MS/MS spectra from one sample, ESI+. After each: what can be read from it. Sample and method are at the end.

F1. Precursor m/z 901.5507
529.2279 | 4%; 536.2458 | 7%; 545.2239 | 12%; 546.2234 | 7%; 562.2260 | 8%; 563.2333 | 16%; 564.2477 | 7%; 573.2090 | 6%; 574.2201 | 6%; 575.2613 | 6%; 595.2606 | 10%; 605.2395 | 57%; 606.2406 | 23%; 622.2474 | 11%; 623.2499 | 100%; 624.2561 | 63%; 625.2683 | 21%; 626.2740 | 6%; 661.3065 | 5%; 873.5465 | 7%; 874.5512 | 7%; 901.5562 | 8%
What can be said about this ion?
Tentatively C=CC1=C(C)C2=NC1=CC1=NC(=C(CC)C1=CO)C=c1[nH]c3c(c1C)C(=O)C(O)(C(=O)OC)C=3C1=NC(=C2)C(C)C1CCC(=O)OCC=C(C)CCCC(C)CCCC(C)CCCC(C)C or a related isomer (C55H72N4O7, [M+H]+). (p = 0.56). RT = 681 s.
Assigned peaks: 901.5562 = C55H73N4O7+ (precursor); 625.2683 = C35H37N4O7+; 624.2561 = C35H36N4O7+•; 623.2499 = C35H35N4O7+; 605.2395 = C35H33N4O6+; 574.2201 = C36H32NO6+; 564.2477 = C34H34N3O5+; 546.2234 = C30H32N3O7+
Ranked candidates for C55H72N4O7 [M+H]+: C=CC1=C(C)C2=NC1=CC1=NC(=C(CC)C1=CO)C=c1[nH]c3c(c1C)C(=O)C(O)(C(=O)OC)C=3C1=NC(=C2)C(C)C1CCC(=O)OCC=C(C)CCCC(C)CCCC(C)CCCC(C)C, p=0.56; not listed, p=0.44

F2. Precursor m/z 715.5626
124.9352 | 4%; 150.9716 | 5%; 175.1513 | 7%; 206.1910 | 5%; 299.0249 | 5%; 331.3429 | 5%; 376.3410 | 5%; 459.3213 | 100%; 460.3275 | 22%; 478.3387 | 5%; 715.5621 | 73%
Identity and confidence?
Tentative composition C46H76NaO4+. Another ion of the same compound would help confirm this. (p = 0.78). RT = 718 s.
Assigned peaks: 715.5621 = C46H76NaO4+ (precursor); 459.3213 = C30H44NaO2+

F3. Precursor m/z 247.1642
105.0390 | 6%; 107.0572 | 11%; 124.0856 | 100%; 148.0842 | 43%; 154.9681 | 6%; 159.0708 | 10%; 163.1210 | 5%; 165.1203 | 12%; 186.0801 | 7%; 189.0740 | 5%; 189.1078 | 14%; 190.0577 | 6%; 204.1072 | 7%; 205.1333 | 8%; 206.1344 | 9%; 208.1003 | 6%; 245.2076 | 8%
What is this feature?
Tentative composition C11H23N2O4+. RT = 733 s

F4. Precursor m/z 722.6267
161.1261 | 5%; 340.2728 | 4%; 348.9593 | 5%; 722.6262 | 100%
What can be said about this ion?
Composition C42H85NNaO6+; not identified further. Another ion of the same compound would help confirm this. RT = 693 s

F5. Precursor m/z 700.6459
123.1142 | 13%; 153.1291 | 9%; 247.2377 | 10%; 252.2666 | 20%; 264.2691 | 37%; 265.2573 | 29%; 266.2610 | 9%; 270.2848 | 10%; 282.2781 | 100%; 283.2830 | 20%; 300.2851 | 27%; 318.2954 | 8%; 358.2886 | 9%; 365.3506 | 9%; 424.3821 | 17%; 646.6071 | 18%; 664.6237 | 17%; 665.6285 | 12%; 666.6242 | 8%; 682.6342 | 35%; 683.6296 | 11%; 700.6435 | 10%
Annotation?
Ion C42H86NO6+, likely [M+H]+ of C42H85NO6; structure open. Class: Sphingolipids. (p = 0.81). RT = 692 s.
Assigned peaks: 700.6435 = C42H86NO6+ (precursor); 682.6342 = C42H84NO5+ loss of H2O; 664.6237 = C42H82NO4+ loss of 2 H2O; 282.2781 = C18H36NO+; 264.2691 = C18H34N+

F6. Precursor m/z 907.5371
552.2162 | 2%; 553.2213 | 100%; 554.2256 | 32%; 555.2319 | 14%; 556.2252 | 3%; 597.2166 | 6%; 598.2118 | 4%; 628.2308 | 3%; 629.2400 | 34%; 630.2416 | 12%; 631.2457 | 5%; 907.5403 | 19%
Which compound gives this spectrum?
Tentative composition C55H72N4NaO6+. (p = 0.51). RT = 685 s.
Ranked candidates for C55H72N4O6 [M+Na]+: Pheophytin-b, C=Cc1c(C)c2cc3nc(c4c5[nH]c(cc6nc(cc1[nH]2)C(C=O)=C6CC)c(C)c5C(=O)C4C(=O)OC)C(CCC(=O)OCC=C(C)CCCC(C)CCCC(C)CCCC(C)C)C3C, p=0.13; not listed, p=0.87

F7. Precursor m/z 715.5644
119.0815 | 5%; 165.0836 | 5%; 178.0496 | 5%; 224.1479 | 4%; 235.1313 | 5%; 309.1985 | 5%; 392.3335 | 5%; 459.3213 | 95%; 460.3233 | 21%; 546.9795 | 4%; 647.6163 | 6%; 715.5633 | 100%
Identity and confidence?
Tentative composition C46H76NaO4+. Another ion of the same compound would help confirm this. (p = 0.77). RT = 719 s.
Assigned peaks: 715.5633 = C46H76NaO4+ (precursor); 459.3213 = C30H44NaO2+; 235.1313 = C12H20NaO3+

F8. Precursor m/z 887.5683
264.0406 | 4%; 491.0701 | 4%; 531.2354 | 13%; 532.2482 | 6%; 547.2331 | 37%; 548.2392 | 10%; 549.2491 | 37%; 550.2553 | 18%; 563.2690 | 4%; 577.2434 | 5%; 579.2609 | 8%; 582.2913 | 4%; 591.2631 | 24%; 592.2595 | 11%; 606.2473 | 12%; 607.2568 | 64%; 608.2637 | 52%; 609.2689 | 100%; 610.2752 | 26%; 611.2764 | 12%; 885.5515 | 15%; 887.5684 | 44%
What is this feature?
Ion C55H75N4O6+, likely [M+H]+ of C55H74N4O6; structure open. Class: Tetrapyrroles and derivatives. This scan alone may not settle the call. (p = 0.86). RT = 690 s.
Assigned peaks: 887.5684 = C55H75N4O6+ (precursor); 609.2689 = C35H37N4O6+; 608.2637 = C35H36N4O6+•; 607.2568 = C35H35N4O6+; 606.2473 = C35H34N4O6+•; 591.2631 = C37H37NO6+•; 579.2609 = C34H35N4O5+; 577.2434 = C34H33N4O5+; 549.2491 = C33H33N4O4+; 547.2331 = C33H31N4O4+; 532.2482 = C35H34NO4+; 531.2354 = C30H33N3O6+•
Ranked candidates for C55H74N4O6 [M+H]+: Bacteriochlorophyll B, CC=C1c2cc3[nH]c4c(c3C)C(=O)C(C(=O)OC)c4c3nc(cc4[nH]c(cc(n2)C1C)c(C(C)=O)c4C)C(C)C3CCC(=O)OCC=C(C)CCCC(C)CCCC(C)CCCC(C)C, p=0.15; C=Cc1c2[nH]c(c1C)C=C1NC(=C3c4[nH]c(c(C)c4C(=O)C3C(=O)OC)C=c3[nH]c(c(C=O)c3CC)=C2)C(CCC(=O)OCC=C(C)CCCC(C)CCCC(C)CCCC(C)C)C1C, p=0.05; C=CC1=C(C)C2=NC1=CC1=NC(=CC3=C(C)C4=C(O)C(C(=O)OC)C(=C5NC(=C2)C(C)C5CCC(=O)OCC=C(C)CCCC(C)CCCC(C)CCCC(C)C)C4=N3)C(CC)=C1OC, p=0.03; not listed, p=0.77

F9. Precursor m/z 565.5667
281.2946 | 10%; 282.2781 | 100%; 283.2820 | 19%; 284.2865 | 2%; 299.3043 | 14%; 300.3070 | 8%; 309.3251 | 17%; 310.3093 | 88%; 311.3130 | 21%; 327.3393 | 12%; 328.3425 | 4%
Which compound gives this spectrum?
[M+H]+ of C36H72N2O2; probably N-[2-(hexadecanoylamino)ethyl]octadecanamide, CCCCCCCCCCCCCCCCCC(=O)NCCNC(=O)CCCCCCCCCCCCCCC or a near isomer. Class: Fatty Acyls. (p = 0.73). RT = 689 s.
Assigned peaks: 310.3093 = C20H40NO+; 309.3251 = C20H41N2+; 299.3043 = C18H39N2O+; 282.2781 = C18H36NO+; 281.2946 = C18H37N2+
Ranked candidates for C36H72N2O2 [M+H]+: N-[2-(hexadecanoylamino)ethyl]octadecanamide, CCCCCCCCCCCCCCCCCC(=O)NCCNC(=O)CCCCCCCCCCCCCCC, p=0.73; not listed, p=0.27

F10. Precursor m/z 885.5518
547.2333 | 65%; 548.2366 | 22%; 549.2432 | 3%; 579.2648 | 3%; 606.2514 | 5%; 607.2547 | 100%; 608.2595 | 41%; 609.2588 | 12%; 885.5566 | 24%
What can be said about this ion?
Ion C55H73N4O6+, likely [M+H]+ of C55H72N4O6; structure open. Class: Tetrapyrroles and derivatives. (p = 0.90). RT = 730 s.
Assigned peaks: 885.5566 = C55H73N4O6+ (precursor); 607.2547 = C35H35N4O6+; 547.2333 = C33H31N4O4+
Ranked candidates for C55H72N4O6 [M+H]+: C=CC1=C(C)C2=NC1=CC1=NC(=C(CC)C1=CO)C=c1[nH]c3c(c1C)C(=O)C(C(=O)OC)C=3C1=NC(=C2)C(C)C1CCC(=O)OCC=C(C)CCCC(C)CCCC(C)CCCC(C)C, p=0.30; C=CC1=C(C)C2=NC1=CC1=NC(=CC3=NC4=C(C5=NC(=C2)C(C)C5CCC(=O)OCC=C(C)CCCC(C)CCCC(C)CCCC(C)C)C(O)(C(=O)OC)C(=O)C4=C3C)C(CC)=C1C, p=0.07; C=CC1=C2C=C3N=C(C=c4[nH]c5c(c4C)C(=O)C(C(=O)OC)C=5C4=NC(=CC(=N2)C1=CO)C(C)C4CCC(=O)OCC=C(C)CCCC(C)CCCC(C)CCCC(C)C)C(CC)=C3C, p=0.04; not listed, p=0.59

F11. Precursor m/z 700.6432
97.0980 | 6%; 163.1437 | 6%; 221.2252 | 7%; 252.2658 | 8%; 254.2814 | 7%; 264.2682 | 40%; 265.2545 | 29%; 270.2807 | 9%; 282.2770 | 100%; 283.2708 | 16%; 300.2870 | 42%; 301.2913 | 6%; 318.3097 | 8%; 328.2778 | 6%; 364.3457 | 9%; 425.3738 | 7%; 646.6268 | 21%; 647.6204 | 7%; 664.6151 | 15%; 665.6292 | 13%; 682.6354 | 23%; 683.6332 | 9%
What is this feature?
Ion C42H86NO6+, likely [M+H]+ of C42H85NO6; structure open. RT = 693 s

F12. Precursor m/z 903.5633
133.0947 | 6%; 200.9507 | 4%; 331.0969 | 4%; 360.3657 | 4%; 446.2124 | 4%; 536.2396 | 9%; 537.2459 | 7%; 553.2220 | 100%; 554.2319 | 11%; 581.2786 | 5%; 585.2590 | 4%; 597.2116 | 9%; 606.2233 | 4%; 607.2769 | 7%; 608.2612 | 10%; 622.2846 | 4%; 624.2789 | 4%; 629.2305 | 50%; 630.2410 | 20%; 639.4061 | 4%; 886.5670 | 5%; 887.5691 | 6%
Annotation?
Tentative composition C55H75N4O7+. Class: Tetrapyrroles and derivatives. This scan alone may not settle the call. (p = 0.72). RT = 703 s.
Assigned peaks: 608.2612 = C37H38NO7+; 607.2769 = C37H39N2O6+; 606.2233 = C35H32N3O7+; 554.2319 = C34H34O7+•; 553.2220 = C34H33O7+; 536.2396 = C29H34N3O7+

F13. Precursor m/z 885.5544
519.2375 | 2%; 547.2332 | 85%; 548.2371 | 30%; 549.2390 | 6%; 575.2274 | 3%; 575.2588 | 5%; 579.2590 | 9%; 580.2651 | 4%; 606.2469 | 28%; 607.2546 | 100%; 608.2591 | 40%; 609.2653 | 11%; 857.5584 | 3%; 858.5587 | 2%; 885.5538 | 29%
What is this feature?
Ion C55H73N4O6+, likely [M+H]+ of C55H72N4O6; structure open. Class: Tetrapyrroles and derivatives. (p = 0.90). RT = 686 s.
Assigned peaks: 885.5538 = C55H73N4O6+ (precursor); 607.2546 = C35H35N4O6+; 606.2469 = C35H34N4O6+•; 579.2590 = C34H35N4O5+; 547.2332 = C33H31N4O4+
Ranked candidates for C55H72N4O6 [M+H]+: C=CC1=C(C)C2=NC1=CC1=NC(=C(CC)C1=CO)C=c1[nH]c3c(c1C)C(=O)C(C(=O)OC)C=3C1=NC(=C2)C(C)C1CCC(=O)OCC=C(C)CCCC(C)CCCC(C)CCCC(C)C, p=0.30; C=CC1=C(C)C2=NC1=CC1=NC(=CC3=NC4=C(C5=NC(=C2)C(C)C5CCC(=O)OCC=C(C)CCCC(C)CCCC(C)CCCC(C)C)C(O)(C(=O)OC)C(=O)C4=C3C)C(CC)=C1C, p=0.07; C=CC1=C2C=C3N=C(C=c4[nH]c5c(c4C)C(=O)C(C(=O)OC)C=5C4=NC(=CC(=N2)C1=CO)C(C)C4CCC(=O)OCC=C(C)CCCC(C)CCCC(C)CCCC(C)C)C(CC)=C3C, p=0.04; not listed, p=0.59

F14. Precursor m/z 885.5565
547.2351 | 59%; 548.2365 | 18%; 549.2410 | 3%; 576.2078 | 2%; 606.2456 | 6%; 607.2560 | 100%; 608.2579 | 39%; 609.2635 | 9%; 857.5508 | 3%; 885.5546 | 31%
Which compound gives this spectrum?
Ion C55H73N4O6+, likely [M+H]+ of C55H72N4O6; structure open. Class: Tetrapyrroles and derivatives. (p = 0.90). RT = 728 s.
Assigned peaks: 885.5546 = C55H73N4O6+ (precursor); 607.2560 = C35H35N4O6+; 547.2351 = C33H31N4O4+
Ranked candidates for C55H72N4O6 [M+H]+: C=CC1=C(C)C2=NC1=CC1=NC(=C(CC)C1=CO)C=c1[nH]c3c(c1C)C(=O)C(C(=O)OC)C=3C1=NC(=C2)C(C)C1CCC(=O)OCC=C(C)CCCC(C)CCCC(C)CCCC(C)C, p=0.30; C=CC1=C(C)C2=NC1=CC1=NC(=CC3=NC4=C(C5=NC(=C2)C(C)C5CCC(=O)OCC=C(C)CCCC(C)CCCC(C)CCCC(C)C)C(O)(C(=O)OC)C(=O)C4=C3C)C(CC)=C1C, p=0.07; C=CC1=C2C=C3N=C(C=c4[nH]c5c(c4C)C(=O)C(C(=O)OC)C=5C4=NC(=CC(=N2)C1=CO)C(C)C4CCC(=O)OCC=C(C)CCCC(C)CCCC(C)CCCC(C)C)C(CC)=C3C, p=0.04; not listed, p=0.59

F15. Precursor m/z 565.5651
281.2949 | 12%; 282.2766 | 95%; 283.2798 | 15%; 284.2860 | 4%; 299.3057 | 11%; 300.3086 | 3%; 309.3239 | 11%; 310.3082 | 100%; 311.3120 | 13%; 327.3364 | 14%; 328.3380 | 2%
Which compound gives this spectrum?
Composition C36H73N2O2+; not identified further. This scan alone may not settle the call. RT = 688 s

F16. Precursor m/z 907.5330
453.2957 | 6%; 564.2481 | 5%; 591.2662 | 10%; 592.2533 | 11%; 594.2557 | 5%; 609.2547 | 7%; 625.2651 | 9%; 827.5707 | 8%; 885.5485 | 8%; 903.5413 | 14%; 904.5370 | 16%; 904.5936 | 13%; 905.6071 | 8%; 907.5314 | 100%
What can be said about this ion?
Tentative composition C55H72N4NaO6+. Another ion of the same compound would help confirm this. RT = 673 s

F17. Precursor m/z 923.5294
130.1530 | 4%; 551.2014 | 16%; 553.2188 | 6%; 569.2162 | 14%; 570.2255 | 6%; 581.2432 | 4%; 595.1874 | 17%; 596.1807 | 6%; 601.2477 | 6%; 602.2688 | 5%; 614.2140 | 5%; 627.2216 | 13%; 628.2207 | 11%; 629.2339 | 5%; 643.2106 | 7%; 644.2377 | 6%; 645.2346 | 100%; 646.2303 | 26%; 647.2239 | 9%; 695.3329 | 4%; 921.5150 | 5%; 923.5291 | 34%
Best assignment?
Tentative composition C55H72N4NaO7+. This scan alone may not settle the call. RT = 671 s

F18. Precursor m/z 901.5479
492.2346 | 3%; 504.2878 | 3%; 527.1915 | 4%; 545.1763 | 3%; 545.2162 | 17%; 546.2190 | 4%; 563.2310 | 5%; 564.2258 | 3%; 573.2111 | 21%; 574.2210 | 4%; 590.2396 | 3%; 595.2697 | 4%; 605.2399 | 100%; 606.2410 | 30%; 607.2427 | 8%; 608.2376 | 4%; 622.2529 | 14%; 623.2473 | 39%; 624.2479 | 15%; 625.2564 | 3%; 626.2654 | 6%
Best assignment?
Tentatively C=Cc1c(C)c2cc3nc(c4c5[nH]c(cc6nc(cc1[nH]2)C(C=O)=C6CC)c(C)c5C(=O)C4(O)C(=O)OC)C(CCC(=O)OCC=C(C)CCCC(C)CCCC(C)CCCC(C)C)C3C or a related isomer (C55H72N4O7, [M+H]+). Class: Tetrapyrroles and derivatives. (p = 0.51). RT = 709 s.
Assigned peaks: 623.2473 = C35H35N4O7+; 622.2529 = C36H36N3O7+; 608.2376 = C35H34N3O7+; 605.2399 = C35H33N4O6+; 574.2210 = C36H32NO6+; 573.2111 = C34H29N4O5+; 563.2310 = C33H31N4O5+; 545.2162 = C33H29N4O4+
Ranked candidates for C55H72N4O7 [M+H]+: C=Cc1c(C)c2cc3nc(c4c5[nH]c(cc6nc(cc1[nH]2)C(C=O)=C6CC)c(C)c5C(=O)C4(O)C(=O)OC)C(CCC(=O)OCC=C(C)CCCC(C)CCCC(C)CCCC(C)C)C3C, p=0.51; not listed, p=0.49

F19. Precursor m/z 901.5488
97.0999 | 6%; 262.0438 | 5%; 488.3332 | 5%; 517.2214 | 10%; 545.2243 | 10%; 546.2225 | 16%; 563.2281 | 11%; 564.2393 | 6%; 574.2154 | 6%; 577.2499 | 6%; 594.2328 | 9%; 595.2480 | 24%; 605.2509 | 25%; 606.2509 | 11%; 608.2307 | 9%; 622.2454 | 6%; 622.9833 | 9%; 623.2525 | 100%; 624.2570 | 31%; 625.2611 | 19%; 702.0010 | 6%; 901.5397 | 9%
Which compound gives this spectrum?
Tentative composition C55H73N4O7+. (p = 0.51). RT = 683 s.
Assigned peaks: 901.5397 = C55H73N4O7+ (precursor); 623.2525 = C35H35N4O7+; 606.2509 = C37H36NO7+; 605.2509 = C38H37O7+; 564.2393 = C35H34NO6+; 563.2281 = C33H31N4O5+; 546.2225 = C30H32N3O7+

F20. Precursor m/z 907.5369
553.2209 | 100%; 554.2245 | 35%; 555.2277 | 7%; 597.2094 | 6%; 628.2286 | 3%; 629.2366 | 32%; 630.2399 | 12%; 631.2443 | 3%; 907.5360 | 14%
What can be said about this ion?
Tentative composition C55H72N4NaO6+. (p = 0.51). RT = 686 s.
Assigned peaks: 907.5360 = C55H72N4NaO6+ (precursor); 597.2094 = C34H30N4NaO5+
Ranked candidates for C55H72N4O6 [M+Na]+: Pheophytin-b, C=Cc1c(C)c2cc3nc(c4c5[nH]c(cc6nc(cc1[nH]2)C(C=O)=C6CC)c(C)c5C(=O)C4C(=O)OC)C(CCC(=O)OCC=C(C)CCCC(C)CCCC(C)CCCC(C)C)C3C, p=0.13; not listed, p=0.87

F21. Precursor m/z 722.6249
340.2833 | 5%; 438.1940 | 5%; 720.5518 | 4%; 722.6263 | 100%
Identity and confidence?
Composition C42H85NNaO6+; not identified further. Another ion of the same compound would help confirm this. RT = 695 s

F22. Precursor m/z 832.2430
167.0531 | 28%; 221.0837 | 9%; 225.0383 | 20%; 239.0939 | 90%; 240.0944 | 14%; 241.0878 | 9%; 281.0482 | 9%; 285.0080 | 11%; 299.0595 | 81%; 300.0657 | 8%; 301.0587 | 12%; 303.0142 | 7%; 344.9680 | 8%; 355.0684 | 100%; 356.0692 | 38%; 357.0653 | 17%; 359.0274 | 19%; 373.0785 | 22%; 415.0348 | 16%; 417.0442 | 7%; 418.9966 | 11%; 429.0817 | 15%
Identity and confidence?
Likely siloxane background ion. (p = 0.95). RT = 741 s

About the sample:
Organism or sample type: Atta texana
Instrument: maXis
Sample metadata: method: C18 reversed phase LC, maXis Q-TOF, ESI positive; material: fungus garden; setting: fungus garden layer C; extract: dichloromethane-methanol (2:1)
Title: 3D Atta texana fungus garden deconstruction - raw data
